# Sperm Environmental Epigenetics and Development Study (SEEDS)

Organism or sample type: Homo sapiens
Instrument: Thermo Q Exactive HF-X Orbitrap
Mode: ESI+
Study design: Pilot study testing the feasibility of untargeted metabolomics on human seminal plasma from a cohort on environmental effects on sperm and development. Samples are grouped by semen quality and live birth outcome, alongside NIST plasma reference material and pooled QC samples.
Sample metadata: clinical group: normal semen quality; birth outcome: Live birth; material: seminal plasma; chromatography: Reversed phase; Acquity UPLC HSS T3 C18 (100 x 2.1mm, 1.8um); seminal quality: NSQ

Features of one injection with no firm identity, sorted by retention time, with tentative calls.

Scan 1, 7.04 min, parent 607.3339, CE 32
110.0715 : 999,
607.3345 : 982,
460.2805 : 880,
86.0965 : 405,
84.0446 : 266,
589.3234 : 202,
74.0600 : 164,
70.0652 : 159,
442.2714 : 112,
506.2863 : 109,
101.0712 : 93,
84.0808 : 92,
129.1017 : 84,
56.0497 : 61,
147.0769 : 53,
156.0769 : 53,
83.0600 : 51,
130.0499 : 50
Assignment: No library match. Candidate ion formulas, none certain: C30H47N4O9+ 0.55. If right, neutral C30H46N4O9, [M+H]+. Low-mass fragments fit 110.0715 C5H8N3+, 101.0712 C4H9N2O+, 86.0965 C5H12N+, 84.0808 C5H10N+, 84.0446 C4H6NO+, 74.0600 C3H8NO+, 70.0652 C4H8N+, 56.0497 C3H6N+. The spectrum may be mixed.

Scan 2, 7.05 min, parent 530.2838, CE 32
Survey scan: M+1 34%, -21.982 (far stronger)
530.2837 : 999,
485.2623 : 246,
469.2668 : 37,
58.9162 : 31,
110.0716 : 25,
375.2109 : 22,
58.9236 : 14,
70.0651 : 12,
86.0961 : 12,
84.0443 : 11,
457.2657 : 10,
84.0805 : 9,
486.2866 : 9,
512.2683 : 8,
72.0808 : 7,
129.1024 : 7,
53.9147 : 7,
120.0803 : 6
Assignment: Tentative composition C26H41N3NaO7+. Another ion of the same compound would help confirm this.

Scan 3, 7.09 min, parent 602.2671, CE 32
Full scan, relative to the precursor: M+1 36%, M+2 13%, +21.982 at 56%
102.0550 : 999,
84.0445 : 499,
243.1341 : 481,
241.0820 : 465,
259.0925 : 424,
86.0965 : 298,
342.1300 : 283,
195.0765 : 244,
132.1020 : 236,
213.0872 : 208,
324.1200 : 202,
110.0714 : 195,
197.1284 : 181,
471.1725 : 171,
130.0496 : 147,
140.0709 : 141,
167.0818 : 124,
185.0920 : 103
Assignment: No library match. No confident formula. Low-mass fragments fit 167.0818 C8H11N2O2+, 140.0709 C7H10NO2+, 132.1020 C6H14NO2+, 130.0496 C5H8NO3+, 110.0714 C5H8N3+, 102.0550 C4H8NO2+, 86.0965 C5H12N+, 84.0445 C4H6NO+.

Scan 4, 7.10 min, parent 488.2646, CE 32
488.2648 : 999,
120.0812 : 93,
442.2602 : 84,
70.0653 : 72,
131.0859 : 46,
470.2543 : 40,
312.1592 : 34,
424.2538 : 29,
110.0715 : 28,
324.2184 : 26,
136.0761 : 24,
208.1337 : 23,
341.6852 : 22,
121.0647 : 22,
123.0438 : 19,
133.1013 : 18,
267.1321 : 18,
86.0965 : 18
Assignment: Assigned ions: 470.2543 C27H36NO6+, 442.2602 C26H36NO5+, 312.1592 C19H22NO3+, 131.0859 C10H11+, 120.0812 C8H10N+, 70.0653 C4H8N+. Likely formula C27H37NO7 ([M+H]+, ion C27H38NO7+). The spectrum may be mixed.

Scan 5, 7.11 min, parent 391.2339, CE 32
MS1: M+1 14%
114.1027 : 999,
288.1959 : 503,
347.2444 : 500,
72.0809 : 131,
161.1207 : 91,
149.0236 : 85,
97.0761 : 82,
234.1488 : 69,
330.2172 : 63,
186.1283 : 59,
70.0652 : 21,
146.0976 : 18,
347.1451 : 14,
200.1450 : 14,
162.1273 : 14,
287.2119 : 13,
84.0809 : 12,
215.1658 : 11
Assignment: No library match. Candidate ion formulas, none certain: C20H31N4O4+ 0.69. If right, neutral C20H30N4O4, [M+H]+. Under C20H31N4O4+: assigned ions: 347.2444 C19H31N4O2+, 288.1959 C18H26NO2+, 149.0236 C8H5O3+, 114.1027 C5H12N3+, 97.0761 C5H9N2+, 72.0809 C4H10N+. Losses from the precursor: CO2 to 347.2444.

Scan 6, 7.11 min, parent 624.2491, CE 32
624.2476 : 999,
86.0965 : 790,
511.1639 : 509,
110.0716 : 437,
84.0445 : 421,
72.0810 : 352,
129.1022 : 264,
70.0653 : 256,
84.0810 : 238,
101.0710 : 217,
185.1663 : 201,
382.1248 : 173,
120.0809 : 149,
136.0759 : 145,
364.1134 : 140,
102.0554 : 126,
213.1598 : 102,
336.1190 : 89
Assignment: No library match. No confident formula. Low-mass fragments fit 129.1022 C6H13N2O+, 110.0716 C5H8N3+, 101.0710 C4H9N2O+, 86.0965 C5H12N+, 84.0810 C5H10N+, 84.0445 C4H6NO+, 72.0810 C4H10N+, 70.0653 C4H8N+. The spectrum may be mixed.

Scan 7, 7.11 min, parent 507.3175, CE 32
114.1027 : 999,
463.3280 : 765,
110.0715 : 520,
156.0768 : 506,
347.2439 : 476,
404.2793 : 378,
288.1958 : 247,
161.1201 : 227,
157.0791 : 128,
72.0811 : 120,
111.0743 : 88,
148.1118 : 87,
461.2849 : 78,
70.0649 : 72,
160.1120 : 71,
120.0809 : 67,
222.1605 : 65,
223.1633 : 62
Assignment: Tentative composition C26H43N4O6+. Another ion of the same compound would help confirm this. The spectrum may be mixed.

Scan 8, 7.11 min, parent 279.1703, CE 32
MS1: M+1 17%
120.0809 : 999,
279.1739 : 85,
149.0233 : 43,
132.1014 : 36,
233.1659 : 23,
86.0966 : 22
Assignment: Main product ions: 149.0233 C8H5O3+, 120.0809 C8H10N+. Tentatively H-Phe-Leu-OH, CC(C)CC(NC(=O)C(N)Cc1ccccc1)C(=O)O or a related isomer (C15H22N2O3, [M+H]+).

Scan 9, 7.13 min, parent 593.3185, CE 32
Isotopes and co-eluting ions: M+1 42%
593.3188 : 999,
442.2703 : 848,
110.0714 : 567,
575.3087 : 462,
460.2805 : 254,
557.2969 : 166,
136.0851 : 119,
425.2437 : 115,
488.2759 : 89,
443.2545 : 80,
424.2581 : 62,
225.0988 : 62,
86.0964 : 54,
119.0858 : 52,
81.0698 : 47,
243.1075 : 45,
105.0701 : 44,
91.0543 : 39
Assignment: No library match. Candidate ion formulas, none certain: C29H45N4O9+ 0.69. If right, neutral C29H44N4O9, [M+H]+. Under C29H45N4O9+: fragment formulas: 575.3087 C29H43N4O8+, 557.2969 C29H41N4O7+, 460.2805 C25H38N3O5+, 442.2703 C25H36N3O4+, 425.2437 C25H33N2O4+, 110.0714 C5H8N3+. Losses from the precursor: H2O to 575.3087, 2 H2O to 557.2969.

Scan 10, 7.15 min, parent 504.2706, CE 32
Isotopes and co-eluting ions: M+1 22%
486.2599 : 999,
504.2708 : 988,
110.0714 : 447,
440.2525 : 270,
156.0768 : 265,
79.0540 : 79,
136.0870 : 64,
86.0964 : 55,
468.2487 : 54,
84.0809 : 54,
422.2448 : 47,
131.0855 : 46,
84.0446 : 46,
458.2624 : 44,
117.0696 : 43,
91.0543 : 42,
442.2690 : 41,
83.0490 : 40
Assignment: Fragment formulas: 486.2599 C26H36N3O6+, 156.0768 C6H10N3O2+, 136.0870 C7H10N3+, 110.0714 C5H8N3+, 86.0964 C5H12N+, 79.0540 C6H7+. Likely formula C26H37N3O7 ([M+H]+, ion C26H38N3O7+).

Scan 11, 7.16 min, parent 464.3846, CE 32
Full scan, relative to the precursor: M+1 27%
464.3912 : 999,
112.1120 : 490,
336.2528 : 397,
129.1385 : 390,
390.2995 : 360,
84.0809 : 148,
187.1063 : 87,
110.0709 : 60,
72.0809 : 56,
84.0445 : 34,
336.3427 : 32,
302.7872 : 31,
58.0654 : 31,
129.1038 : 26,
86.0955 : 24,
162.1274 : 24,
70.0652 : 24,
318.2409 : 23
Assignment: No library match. Candidate ion formulas, none certain: C27H50N3O3+ 0.74. If right, neutral C27H49N3O3, [M+H]+. Under C27H50N3O3+: peaks explained: 390.2995 C24H40NO3+, 336.2528 C20H34NO3+, 129.1385 C7H17N2+, 112.1120 C7H14N+.

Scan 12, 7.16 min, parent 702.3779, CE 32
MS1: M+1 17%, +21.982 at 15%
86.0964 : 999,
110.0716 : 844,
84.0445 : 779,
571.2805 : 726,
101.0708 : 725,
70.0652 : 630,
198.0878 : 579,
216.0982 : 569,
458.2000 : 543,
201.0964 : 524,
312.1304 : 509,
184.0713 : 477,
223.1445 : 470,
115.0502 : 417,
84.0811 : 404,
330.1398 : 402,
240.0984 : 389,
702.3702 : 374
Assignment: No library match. Candidate ion formulas, none certain: C38H49FN7O5+ 0.22. Low-mass fragments fit 115.0502 C4H7N2O2+, 110.0716 C5H8N3+, 101.0708 C4H9N2O+, 86.0964 C5H12N+, 84.0811 C5H10N+, 84.0445 C4H6NO+, 70.0652 C4H8N+.

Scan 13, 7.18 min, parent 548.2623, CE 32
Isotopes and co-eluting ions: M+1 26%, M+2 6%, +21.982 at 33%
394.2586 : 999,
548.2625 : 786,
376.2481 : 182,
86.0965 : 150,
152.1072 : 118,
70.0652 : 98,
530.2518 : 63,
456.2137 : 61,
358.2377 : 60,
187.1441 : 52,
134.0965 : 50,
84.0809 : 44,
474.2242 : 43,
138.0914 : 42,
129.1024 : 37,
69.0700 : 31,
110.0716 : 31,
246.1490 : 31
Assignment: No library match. Candidate ion formulas, none certain: C24H42N3O9S+ 0.15. Low-mass fragments fit 152.1072 C9H14NO+, 134.0965 C9H12N+, 86.0965 C5H12N+, 70.0652 C4H8N+.

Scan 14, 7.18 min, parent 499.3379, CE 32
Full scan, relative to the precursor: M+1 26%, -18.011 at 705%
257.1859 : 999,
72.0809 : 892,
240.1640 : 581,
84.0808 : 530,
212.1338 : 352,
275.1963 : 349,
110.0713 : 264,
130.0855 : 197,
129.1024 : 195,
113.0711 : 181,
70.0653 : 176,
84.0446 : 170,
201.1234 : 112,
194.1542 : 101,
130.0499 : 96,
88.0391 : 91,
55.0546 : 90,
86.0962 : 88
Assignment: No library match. No confident formula. Low-mass fragments fit 130.0499 C5H8NO3+, 129.1024 C6H13N2O+, 113.0711 C5H9N2O+, 110.0713 C5H8N3+, 84.0808 C5H10N+, 84.0446 C4H6NO+, 72.0809 C4H10N+, 70.0653 C4H8N+.

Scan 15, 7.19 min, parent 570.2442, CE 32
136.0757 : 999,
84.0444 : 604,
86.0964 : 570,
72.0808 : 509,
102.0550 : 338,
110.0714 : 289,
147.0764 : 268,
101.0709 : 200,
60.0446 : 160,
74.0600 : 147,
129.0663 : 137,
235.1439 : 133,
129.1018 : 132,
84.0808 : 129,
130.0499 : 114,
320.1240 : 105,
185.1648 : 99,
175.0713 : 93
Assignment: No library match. No confident formula. Low-mass fragments fit 147.0764 C5H11N2O3+, 136.0757 C8H10NO+, 110.0714 C5H8N3+, 102.0550 C4H8NO2+, 101.0709 C4H9N2O+, 86.0964 C5H12N+, 84.0444 C4H6NO+, 72.0808 C4H10N+. The spectrum may be mixed.

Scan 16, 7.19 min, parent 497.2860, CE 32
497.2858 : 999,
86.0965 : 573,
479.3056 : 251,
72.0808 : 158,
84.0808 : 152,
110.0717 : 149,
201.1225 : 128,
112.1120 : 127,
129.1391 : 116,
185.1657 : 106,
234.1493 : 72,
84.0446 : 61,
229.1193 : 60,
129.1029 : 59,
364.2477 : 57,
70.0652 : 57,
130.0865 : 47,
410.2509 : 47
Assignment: Tentative composition C25H41N2O8+. Another ion of the same compound would help confirm this. The spectrum may be mixed.

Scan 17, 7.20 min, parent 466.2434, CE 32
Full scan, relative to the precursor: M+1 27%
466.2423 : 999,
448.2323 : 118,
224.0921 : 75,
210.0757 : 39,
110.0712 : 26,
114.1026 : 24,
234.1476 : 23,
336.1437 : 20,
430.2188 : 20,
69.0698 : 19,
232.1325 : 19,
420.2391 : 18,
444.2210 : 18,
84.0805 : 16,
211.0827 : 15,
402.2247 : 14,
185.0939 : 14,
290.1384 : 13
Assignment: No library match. No confident formula. Losses from the precursor: H2O to 448.2323, CH2O2 to 420.2391. Low-mass fragments fit 114.1026 C5H12N3+, 110.0712 C5H8N3+, 84.0805 C5H10N+, 69.0698 C5H9+.

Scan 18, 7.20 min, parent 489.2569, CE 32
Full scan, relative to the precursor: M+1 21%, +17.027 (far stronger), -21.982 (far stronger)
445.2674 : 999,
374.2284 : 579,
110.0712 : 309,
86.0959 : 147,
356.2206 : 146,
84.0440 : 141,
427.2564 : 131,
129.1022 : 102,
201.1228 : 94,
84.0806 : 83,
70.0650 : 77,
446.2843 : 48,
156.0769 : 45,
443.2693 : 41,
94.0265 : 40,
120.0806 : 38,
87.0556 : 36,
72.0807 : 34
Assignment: Tentative composition C24H38N2NaO7+. Another ion of the same compound would help confirm this.

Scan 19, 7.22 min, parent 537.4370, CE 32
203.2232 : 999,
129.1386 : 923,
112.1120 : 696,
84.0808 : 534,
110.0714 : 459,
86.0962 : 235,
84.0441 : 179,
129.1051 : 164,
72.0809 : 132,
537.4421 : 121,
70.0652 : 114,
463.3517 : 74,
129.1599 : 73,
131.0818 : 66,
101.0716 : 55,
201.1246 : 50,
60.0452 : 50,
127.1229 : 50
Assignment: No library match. Candidate ion formulas, none certain: C30H57N4O4+ 0.35. Low-mass fragments fit 129.1386 C7H17N2+, 112.1120 C7H14N+, 110.0714 C5H8N3+, 86.0962 C5H12N+, 84.0808 C5H10N+, 84.0441 C4H6NO+, 72.0809 C4H10N+, 70.0652 C4H8N+. The spectrum may be mixed.

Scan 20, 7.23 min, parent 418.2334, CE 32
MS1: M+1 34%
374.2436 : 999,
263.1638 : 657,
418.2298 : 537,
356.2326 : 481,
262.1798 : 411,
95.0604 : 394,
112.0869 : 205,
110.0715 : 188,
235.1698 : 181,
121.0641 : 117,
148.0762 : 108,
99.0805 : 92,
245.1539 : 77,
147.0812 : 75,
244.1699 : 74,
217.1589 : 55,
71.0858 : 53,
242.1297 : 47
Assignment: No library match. Candidate ion formulas, none certain: C22H32N3O5+ 0.76. If right, neutral C22H31N3O5, [M+H]+. Under C22H32N3O5+: fragments: 374.2436 C21H32N3O3+, 263.1638 C16H23O3+. Losses from the precursor: CO2 to 374.2436.

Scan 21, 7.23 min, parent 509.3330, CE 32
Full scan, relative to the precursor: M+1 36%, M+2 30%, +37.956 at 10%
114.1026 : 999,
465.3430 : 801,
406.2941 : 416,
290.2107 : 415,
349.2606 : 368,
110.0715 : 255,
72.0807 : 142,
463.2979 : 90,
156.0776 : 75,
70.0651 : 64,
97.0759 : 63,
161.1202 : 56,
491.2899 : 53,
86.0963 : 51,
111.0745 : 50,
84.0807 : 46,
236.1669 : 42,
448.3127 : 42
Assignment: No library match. Candidate ion formulas, none certain: C26H45N4O6+ 0.10. Losses from the precursor: CO2 to 465.3430. Low-mass fragments fit 114.1026 C5H12N3+, 110.0715 C5H8N3+, 97.0759 C5H9N2+, 86.0963 C5H12N+, 72.0807 C4H10N+, 70.0651 C4H8N+.

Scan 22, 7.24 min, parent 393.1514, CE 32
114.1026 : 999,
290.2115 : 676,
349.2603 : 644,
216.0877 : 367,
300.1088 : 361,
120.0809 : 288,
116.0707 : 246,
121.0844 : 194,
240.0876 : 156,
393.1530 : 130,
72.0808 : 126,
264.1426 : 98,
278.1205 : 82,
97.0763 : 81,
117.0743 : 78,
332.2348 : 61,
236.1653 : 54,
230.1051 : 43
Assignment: [M+H]+ of C16H20N6O6; best candidate, uncertain: COC(=O)NC(C(=O)OC)C(O)Cc1c(C)nc2n(C)c3nc[nH]c3c(=O)n12. A better scan would help confirm this. The spectrum may be mixed.
Ranked candidates for C16H20N6O6 [M+H]+: COC(=O)NC(C(=O)OC)C(O)Cc1c(C)nc2n(C)c3nc[nH]c3c(=O)n12 0.61; not listed 0.39

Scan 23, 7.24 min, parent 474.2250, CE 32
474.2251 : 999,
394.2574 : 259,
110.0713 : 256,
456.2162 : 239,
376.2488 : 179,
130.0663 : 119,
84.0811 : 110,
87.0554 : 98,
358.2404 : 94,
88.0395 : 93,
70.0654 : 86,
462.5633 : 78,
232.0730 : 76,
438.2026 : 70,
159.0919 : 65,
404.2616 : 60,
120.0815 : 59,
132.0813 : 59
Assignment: The ion is C24H37KNO6+. Another ion of the same compound would help confirm this. The spectrum may be mixed.

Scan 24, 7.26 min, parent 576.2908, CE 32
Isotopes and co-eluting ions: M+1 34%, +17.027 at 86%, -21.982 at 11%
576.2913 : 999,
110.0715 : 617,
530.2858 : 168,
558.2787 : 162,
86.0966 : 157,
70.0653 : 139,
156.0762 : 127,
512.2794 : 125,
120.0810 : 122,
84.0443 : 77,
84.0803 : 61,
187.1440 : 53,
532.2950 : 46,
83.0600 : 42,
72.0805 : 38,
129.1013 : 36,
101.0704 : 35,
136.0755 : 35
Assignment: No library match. No confident formula. Losses from the precursor: CH2O2 to 530.2858. Low-mass fragments fit 120.0810 C8H10N+, 110.0715 C5H8N3+, 86.0966 C5H12N+, 84.0803 C5H10N+, 84.0443 C4H6NO+, 83.0600 C4H7N2+, 72.0805 C4H10N+, 70.0653 C4H8N+.

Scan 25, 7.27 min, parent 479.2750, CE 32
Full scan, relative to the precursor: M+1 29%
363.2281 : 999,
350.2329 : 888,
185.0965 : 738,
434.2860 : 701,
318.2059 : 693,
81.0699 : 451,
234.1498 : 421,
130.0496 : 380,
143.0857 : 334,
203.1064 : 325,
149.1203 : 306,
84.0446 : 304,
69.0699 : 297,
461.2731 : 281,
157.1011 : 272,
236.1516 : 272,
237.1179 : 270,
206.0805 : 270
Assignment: Fragment formulas: 363.2281 C20H31N2O4+, 350.2329 C20H32NO4+. Tentative composition C25H39N2O7+.
